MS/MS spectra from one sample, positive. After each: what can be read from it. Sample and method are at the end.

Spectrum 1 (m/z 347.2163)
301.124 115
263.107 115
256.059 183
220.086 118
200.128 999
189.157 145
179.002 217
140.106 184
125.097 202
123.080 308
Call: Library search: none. Candidate ion formulas, none certain: C16H31N2O6+ 0.11. Observed at 218 s.

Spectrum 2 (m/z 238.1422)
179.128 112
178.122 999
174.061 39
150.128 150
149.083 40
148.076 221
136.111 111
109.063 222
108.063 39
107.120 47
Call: Likely formula C13H19NO3 ([M+H]+, ion C13H20NO3+). Estimated probability 0.83. Observed at 277 s.

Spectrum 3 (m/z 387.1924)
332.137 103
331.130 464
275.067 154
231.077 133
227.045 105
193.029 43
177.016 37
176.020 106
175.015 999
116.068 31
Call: Tentative composition C19H32O6P+. Estimated probability 0.66. Observed at 319 s.
Ranked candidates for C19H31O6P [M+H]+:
- CC(C)(C)c1ccc(OP2(=O)OCC(CO)(CO)CO2)c(C(C)(C)C)c1 (in silico): 0.18
- none of these: 0.82

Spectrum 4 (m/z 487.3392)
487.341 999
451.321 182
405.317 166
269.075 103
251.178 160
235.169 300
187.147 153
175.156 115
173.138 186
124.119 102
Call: Tentative composition C30H47O5+. Observed at 326 s.

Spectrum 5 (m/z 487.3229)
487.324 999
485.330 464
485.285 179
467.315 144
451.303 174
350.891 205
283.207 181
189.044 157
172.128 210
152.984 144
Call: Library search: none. Formula: undetermined. Precursor loses HF to 467.315, 2 H2O to 451.303. Observed at 334 s.

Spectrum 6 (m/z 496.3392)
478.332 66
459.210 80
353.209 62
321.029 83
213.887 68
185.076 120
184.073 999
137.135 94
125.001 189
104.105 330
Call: Composition C24H51NO7P+; not identified further. This scan alone may not settle the call. Estimated probability 0.92. Observed at 361 s.

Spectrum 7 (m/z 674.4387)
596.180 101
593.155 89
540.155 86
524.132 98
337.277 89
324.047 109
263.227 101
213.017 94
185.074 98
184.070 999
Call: Tentative composition C35H65NO9P+. Observed at 401 s.

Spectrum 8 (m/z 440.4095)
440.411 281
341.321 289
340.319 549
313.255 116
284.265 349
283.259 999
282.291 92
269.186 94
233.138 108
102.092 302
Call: Composition C27H54NO3+; not identified further. This scan alone may not settle the call. Much of the strong signal is not assigned to this ion. Observed at 405 s.

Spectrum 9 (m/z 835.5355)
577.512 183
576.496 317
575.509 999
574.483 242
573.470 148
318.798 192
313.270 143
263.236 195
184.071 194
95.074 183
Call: Tentative composition C43H80O13P+. Observed at 406 s.

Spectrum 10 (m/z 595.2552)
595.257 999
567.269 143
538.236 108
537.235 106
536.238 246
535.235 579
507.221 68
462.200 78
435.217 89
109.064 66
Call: Likely formula C34H34N4O6 ([M+H]+, ion C34H35N4O6+). This scan alone may not settle the call. Estimated probability 0.75. Observed at 420 s.

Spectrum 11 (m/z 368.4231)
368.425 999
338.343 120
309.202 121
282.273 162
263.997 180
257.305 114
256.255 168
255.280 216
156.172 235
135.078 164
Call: Tentative composition C25H54N+. Observed at 436 s.

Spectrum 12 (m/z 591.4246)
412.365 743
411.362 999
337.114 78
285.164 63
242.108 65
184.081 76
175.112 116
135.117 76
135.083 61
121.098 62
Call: Tentative composition C35H59O7+. Estimated probability 0.81. Observed at 443 s.

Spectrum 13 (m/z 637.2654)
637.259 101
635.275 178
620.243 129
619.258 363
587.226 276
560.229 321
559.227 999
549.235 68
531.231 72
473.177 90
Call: Tentative composition C36H37N4O7+. Class: Tetrapyrroles and derivatives. Estimated probability 0.59. Observed at 446 s.

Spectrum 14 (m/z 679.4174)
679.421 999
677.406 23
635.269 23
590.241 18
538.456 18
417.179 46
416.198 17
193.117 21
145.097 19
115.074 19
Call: Composition C39H60NaO8+; not identified further. This ion alone may not settle the call. Observed at 449 s.

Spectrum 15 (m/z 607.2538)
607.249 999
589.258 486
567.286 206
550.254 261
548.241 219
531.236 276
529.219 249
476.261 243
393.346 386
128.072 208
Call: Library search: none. Formula: undetermined. Observed at 454 s.

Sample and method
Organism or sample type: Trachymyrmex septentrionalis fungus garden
Acquired on: maXis
Material: fungus garden
Latitude and longitude as deposited: 39.71 N, 74.56 W
Extract: dichloromethane-methanol 2:1
Method: reverse phase C18, ESI positive, maXis Q-TOF
Dataset: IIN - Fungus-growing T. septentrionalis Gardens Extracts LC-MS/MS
